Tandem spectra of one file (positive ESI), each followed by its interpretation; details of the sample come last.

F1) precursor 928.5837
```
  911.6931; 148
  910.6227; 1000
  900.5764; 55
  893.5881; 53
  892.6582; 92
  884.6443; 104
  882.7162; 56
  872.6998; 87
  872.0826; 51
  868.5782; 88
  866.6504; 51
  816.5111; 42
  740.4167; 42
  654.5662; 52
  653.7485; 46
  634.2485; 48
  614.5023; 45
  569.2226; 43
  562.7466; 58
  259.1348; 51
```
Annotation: Tentative composition C49H87NO13P+. This scan alone may not settle the call. Some main peaks are unassigned, so the spectrum may be mixed. RT 25.9 min.

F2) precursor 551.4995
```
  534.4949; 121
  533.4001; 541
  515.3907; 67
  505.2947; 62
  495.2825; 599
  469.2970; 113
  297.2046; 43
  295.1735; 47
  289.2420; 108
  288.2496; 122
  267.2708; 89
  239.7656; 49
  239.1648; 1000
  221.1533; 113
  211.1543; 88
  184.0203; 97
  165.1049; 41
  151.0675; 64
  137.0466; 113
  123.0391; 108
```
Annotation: Ion formula C35H67O4+; adduct and structure open. This scan alone may not settle the call. RT 25.9 min.

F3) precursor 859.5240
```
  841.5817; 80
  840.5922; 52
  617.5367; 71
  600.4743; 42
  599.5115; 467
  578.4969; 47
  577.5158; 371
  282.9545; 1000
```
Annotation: Tentative composition C43H81NaO13P+. Another ion of the same compound would help confirm this. RT 25.9 min.

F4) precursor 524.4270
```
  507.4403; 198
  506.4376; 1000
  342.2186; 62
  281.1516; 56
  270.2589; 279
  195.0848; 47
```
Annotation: Ion formula C31H58NO5+; adduct and structure open. This scan alone may not settle the call. RT 26.0 min.

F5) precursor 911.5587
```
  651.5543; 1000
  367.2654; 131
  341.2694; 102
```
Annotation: Likely the lipid PI 40:6 (C49H83O13P, [M+H]+). This scan alone may not settle the call. RT 26.0 min.

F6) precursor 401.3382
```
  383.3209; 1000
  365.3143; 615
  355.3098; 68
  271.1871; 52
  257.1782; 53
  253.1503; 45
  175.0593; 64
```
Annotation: C27H45O2+; most likely C27H44O2 as [M+H]+. No structure assigned. Some main peaks are unassigned, so the spectrum may be mixed. RT 26.0 min.

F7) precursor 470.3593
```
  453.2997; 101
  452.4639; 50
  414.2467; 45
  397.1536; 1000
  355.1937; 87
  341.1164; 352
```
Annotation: Ion formula C30H48NO3+; adduct and structure open. This scan alone may not settle the call. Some main peaks are unassigned, so the spectrum may be mixed. RT 26.0 min.

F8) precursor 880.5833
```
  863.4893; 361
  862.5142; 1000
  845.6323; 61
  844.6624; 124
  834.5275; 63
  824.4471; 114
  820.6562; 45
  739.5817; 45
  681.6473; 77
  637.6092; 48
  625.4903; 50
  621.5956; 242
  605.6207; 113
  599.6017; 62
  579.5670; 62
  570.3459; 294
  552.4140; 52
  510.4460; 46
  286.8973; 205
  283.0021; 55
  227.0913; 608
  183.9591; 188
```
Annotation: Tentative composition C45H87NO13P+. This scan alone may not settle the call. Some main peaks are unassigned, so the spectrum may be mixed. RT 26.0 min.

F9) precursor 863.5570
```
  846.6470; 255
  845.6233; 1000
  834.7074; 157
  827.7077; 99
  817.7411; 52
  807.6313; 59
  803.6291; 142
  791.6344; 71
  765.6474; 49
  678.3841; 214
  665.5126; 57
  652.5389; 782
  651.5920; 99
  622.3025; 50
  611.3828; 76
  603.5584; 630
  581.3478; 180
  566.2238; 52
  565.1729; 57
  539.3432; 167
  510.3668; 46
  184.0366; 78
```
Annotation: Tentative composition C45H84O13P+. This scan alone may not settle the call. RT 26.1 min.

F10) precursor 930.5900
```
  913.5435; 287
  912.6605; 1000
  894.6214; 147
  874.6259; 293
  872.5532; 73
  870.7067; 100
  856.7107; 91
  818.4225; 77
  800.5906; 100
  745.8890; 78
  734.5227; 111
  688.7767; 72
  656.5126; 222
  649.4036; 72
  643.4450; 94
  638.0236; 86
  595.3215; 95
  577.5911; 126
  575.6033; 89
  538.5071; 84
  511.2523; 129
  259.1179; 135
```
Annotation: Tentative composition C49H87NO13P+. What was isolated is the M+2 isotope of that ion. RT 26.1 min.

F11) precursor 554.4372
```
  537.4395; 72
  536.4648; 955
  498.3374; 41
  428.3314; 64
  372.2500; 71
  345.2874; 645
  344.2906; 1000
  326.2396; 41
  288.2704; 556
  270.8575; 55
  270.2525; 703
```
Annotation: Tentative composition C32H60NO6+. This scan alone may not settle the call. RT 26.1 min.

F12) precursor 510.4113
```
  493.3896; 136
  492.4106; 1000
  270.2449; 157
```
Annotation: Tentative composition C30H56NO5+. This scan alone may not settle the call. Some main peaks are unassigned, so the spectrum may be mixed. RT 26.1 min.

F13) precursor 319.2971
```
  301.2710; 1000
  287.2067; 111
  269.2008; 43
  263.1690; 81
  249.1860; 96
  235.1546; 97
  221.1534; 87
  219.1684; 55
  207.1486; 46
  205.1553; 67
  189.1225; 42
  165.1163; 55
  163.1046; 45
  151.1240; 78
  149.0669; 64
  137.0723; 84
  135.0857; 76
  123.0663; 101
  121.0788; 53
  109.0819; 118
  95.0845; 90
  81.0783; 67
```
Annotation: Ion formula C22H39O+; adduct and structure open. This scan alone may not settle the call. Some main peaks are unassigned, so the spectrum may be mixed. RT 26.2 min.

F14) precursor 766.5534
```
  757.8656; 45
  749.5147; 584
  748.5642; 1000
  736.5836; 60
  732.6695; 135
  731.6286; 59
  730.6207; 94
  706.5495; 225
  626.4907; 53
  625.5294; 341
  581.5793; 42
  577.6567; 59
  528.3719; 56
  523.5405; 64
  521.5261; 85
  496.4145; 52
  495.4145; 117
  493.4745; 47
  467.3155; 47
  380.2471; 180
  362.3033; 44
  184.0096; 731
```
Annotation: Tentative composition C40H81NO10P+. This scan alone may not settle the call. RT 26.3 min.

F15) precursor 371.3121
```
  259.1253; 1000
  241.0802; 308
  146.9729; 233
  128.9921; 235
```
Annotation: Ion formula C22H43O4+; adduct and structure open. This scan alone may not settle the call. Some main peaks are unassigned, so the spectrum may be mixed. RT 26.4 min.

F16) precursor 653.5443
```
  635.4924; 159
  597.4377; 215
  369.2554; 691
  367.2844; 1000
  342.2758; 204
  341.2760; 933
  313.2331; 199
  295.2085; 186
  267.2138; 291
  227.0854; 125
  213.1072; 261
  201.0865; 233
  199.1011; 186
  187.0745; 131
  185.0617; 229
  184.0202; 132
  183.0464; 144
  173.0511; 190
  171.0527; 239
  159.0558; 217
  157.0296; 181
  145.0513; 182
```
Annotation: Ion formula C43H73O4+; adduct and structure open. This scan alone may not settle the call. Some main peaks are unassigned, so the spectrum may be mixed. RT 26.4 min.

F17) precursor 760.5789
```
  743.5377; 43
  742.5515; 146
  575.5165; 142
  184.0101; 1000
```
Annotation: Ion formula C42H83NO8P+; adduct and structure open. This scan alone may not settle the call. RT 26.6 min.

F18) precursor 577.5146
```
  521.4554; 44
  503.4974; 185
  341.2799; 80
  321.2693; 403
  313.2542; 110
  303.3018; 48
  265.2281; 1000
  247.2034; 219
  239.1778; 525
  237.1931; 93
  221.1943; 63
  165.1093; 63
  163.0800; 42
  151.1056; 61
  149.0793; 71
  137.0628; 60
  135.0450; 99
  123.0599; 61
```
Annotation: Tentative composition C37H69O4+. This scan alone may not settle the call. RT 26.8 min.

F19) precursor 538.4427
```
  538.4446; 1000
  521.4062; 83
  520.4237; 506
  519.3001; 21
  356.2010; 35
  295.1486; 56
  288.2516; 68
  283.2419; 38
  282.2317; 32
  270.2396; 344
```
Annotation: Tentative composition C32H60NO5+. This scan alone may not settle the call. RT 26.8 min.

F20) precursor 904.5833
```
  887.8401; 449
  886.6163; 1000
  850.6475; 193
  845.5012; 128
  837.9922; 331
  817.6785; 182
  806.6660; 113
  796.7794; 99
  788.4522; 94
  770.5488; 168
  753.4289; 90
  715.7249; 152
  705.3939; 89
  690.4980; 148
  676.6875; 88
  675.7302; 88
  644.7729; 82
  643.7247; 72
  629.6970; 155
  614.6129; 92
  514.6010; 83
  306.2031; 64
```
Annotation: Peaks explained: 705.3939 C35H62O12P+, 306.2031 C18H28NO3+. Tentative composition C47H87NO13P+. Some main peaks are unassigned, so the spectrum may be mixed. RT 26.8 min.

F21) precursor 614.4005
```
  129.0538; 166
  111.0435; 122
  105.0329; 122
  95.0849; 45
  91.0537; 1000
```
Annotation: Fragments: 129.0538 C6H9O3+, 91.0537 C7H7+. C36H56NO7+; most likely C36H52O7 as [M+NH4]+. No structure assigned. RT 26.9 min.

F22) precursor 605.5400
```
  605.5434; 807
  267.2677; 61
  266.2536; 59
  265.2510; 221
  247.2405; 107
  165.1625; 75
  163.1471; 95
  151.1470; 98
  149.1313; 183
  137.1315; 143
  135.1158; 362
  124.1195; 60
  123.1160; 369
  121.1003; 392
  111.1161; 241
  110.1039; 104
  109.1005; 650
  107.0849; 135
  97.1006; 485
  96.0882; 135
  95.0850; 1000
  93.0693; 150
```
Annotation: By mass alone: 149.1313 C11H17+, 135.1158 C10H15+, 123.1160 C9H15+, 121.1003 C9H13+, 111.1161 C8H15+, 109.1005 C8H13+, 97.1006 C7H13+, 95.0850 C7H11+. Ranked ion formulas (unconfirmed): C34H73N2O6+, score 0.16. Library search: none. RT 26.9 min.

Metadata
Organism: Homo sapiens
Mass spectrometer: LTQ Orbitrap Velos
Preparation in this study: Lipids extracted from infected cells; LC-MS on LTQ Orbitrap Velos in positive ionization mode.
Dose: MOI 5
Method: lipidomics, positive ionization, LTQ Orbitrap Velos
Material: cells
Strain: 2B4
Treatment: icSARS-CoV delta ORF6 mutant infection
Time: 0 h post-infection
Data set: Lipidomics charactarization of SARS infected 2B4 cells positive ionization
